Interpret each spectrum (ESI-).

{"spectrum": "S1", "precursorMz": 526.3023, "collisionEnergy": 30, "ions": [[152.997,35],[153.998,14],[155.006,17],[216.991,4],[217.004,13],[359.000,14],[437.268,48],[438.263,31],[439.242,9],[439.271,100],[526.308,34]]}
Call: Best ion formula, uncertain: C24H47NO9P-. The selected precursor is its M+2 isotope peak. Estimated probability 0.72. RT = 3.8 min

{"spectrum": "S2", "precursorMz": 147.0295, "collisionEnergy": 30, "ions": [[43.020,100,"C2H3O-"],[87.010,80,"C3H3O3- loss of C2H4O2"]]}
Call: Ion formula C5H7O5-; adduct and structure open. A better scan would help confirm this. Estimated probability 0.98. RT = 3.8 min

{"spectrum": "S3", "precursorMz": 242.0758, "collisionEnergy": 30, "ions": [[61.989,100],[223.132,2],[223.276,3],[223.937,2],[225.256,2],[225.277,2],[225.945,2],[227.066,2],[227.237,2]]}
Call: Best ion formula, uncertain: C9H12N3O5-. A better scan would help confirm this. Estimated probability 0.70. RT = 3.8 min

{"spectrum": "S4", "precursorMz": 431.2270, "collisionEnergy": 30, "ions": [[59.014,13,"C2H3O2-"],[87.055,11,"C3H7N2O-"],[87.061,7],[114.058,69,"C5H8NO2-"],[184.112,5,"C13H14N-"],[186.126,32],[216.036,17],[228.101,100],[234.051,48,"C10H8N3O4-"],[234.078,6,"C12H12NO4-"],[261.126,31],[272.179,13,"C16H22N3O-"],[343.191,43],[343.210,7],[387.219,46],[387.240,27,"C21H31N4O3- loss of CO2"],[431.228,49,"C22H31N4O5- precursor"]]}
Call: Likely formula C22H32N4O5 ([M-H]-, ion C22H31N4O5-). A better scan would help confirm this. Estimated probability 0.91. RT = 3.8 min.
Ranked candidates for C22H32N4O5 [M-H]-: CC(N)C(=O)NC(C(=O)NC(Cc1ccccc1)C(=O)N1CCCC1C(=O)O)C(C)C (in silico) 0.07 | CC(N)C(=O)NC(Cc1ccccc1)C(=O)NC(C(=O)N1CCCC1C(=O)O)C(C)C (in silico) 0.07 | not listed 0.86

{"spectrum": "S5", "precursorMz": 510.3179, "collisionEnergy": 30, "ions": [[78.957,6],[201.029,2],[423.286,100,"C21H44O6P- loss of C3H5NO2"],[510.321,7,"C24H49NO8P- precursor"]]}
Call: A weak lead: LPS O-18:0, C24H50NO8P, [M-H]-. A better scan would help confirm this. Estimated probability 0.63. RT = 3.9 min

{"spectrum": "S6", "precursorMz": 231.1339, "collisionEnergy": 30, "ions": [[59.013,30,"C2H3O2-"],[61.986,6],[130.088,100,"C6H12NO2-"],[143.116,50],[171.131,46]]}
Call: Best ion formula, uncertain: C10H19N2O4-. Estimated probability 0.65. RT = 3.9 min.
Ranked candidates for C10H20N2O4 [M-H]-: Threonylleucine, CC(C)CC(NC(=O)C(N)C(C)O)C(=O)O 0.29 | Thr-Ile, CCC(C)C(NC(=O)C(N)C(C)O)C(=O)O 0.05 | not listed 0.66

{"spectrum": "S7", "precursorMz": 496.2641, "collisionEnergy": 30, "ions": [[152.997,31,"C3H6O5P-"],[409.234,100,"C19H38O7P- loss of C3H5NO2"],[409.283,33],[496.271,28,"C22H43NO9P- precursor"]]}
Call: A weak lead: LPS 16:0, C22H44NO9P, [M-H]-. Estimated probability 0.52. RT = 3.9 min

{"spectrum": "S8", "precursorMz": 508.3019, "collisionEnergy": 30, "ions": [[78.959,6,"O3P-"],[419.928,1],[421.273,100,"C21H42O6P- loss of C3H5NO2"],[508.295,3]]}
Call: Probably LPS O-18:1, C24H48NO8P, as [M-H]-. Estimated probability 0.75. RT = 3.9 min

{"spectrum": "S9", "precursorMz": 496.2672, "collisionEnergy": 30, "ions": [[152.996,20,"C3H6O5P-"],[294.983,35],[409.238,100,"C19H38O7P- loss of C3H5NO2"]]}
Call: A weak lead: LPS 16:0, C22H44NO9P, [M-H]-. Estimated probability 0.52. The spectrum may be mixed. RT = 3.9 min

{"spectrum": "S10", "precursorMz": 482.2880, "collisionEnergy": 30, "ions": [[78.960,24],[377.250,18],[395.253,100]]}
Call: Best ion formula, uncertain: C22H45NO8P-. A better scan would help confirm this. RT = 3.9 min

{"spectrum": "S11", "precursorMz": 597.3044, "collisionEnergy": 30, "ions": [[152.994,1,"C3H6O5P-"],[241.015,1],[258.148,1],[281.245,3],[315.050,1],[417.217,1],[417.241,1,"C21H38O6P-"],[482.253,1],[597.305,100,"C27H50O12P- precursor"]]}
Call: Ion formula C27H50O12P-; adduct and structure open. Likely class: Glycerophospholipids. Estimated probability 1.00. RT = 3.9 min

{"spectrum": "S12", "precursorMz": 482.2866, "collisionEnergy": 30, "ions": [[78.960,7,"O3P-"],[393.991,4],[395.257,100,"C19H40O6P- loss of C3H5NO2"],[395.289,3]]}
Call: A weak lead: LPS O-16:0, C22H46NO8P, [M-H]-. A better scan would help confirm this. Estimated probability 0.66. RT = 3.9 min

{"spectrum": "S13", "precursorMz": 548.2965, "collisionEnergy": 30, "ions": [[78.959,8,"O3P-"],[171.006,100,"C3H8O6P-"],[461.249,2],[548.303,10,"C26H47NO9P- precursor"]]}
Call: A weak lead: LPS 20:2, C26H48NO9P, [M-H]-. Estimated probability 0.67. RT = 3.9 min

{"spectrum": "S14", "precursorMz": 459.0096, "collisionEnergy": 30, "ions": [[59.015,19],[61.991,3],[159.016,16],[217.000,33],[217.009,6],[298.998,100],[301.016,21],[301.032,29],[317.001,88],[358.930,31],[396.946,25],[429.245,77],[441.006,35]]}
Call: Reads as inorganic or metal-containing ion. A better scan would help confirm this. Estimated probability 0.78. RT = 3.9 min

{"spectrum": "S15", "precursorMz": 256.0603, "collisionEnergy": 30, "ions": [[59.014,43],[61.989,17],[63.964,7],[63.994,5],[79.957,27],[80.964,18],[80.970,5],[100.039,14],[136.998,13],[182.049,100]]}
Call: Ion formula C8H15ClNO6-; adduct and structure open. A better scan would help confirm this. Much of the strong signal is not assigned to this ion. The spectrum may be mixed. RT = 3.9 min

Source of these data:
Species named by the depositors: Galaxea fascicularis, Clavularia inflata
Mass spectrometer: ABI Sciex 6600 TripleTOF
Sample metadata: time: 72 h; treatment: heat stress (33 °C); method: HILIC, negative mode; material: whole coral holobiont; chromatography: HILIC; ACQUITY UPLC BEH Amide (100 x 2.1mm,1.7um)
Data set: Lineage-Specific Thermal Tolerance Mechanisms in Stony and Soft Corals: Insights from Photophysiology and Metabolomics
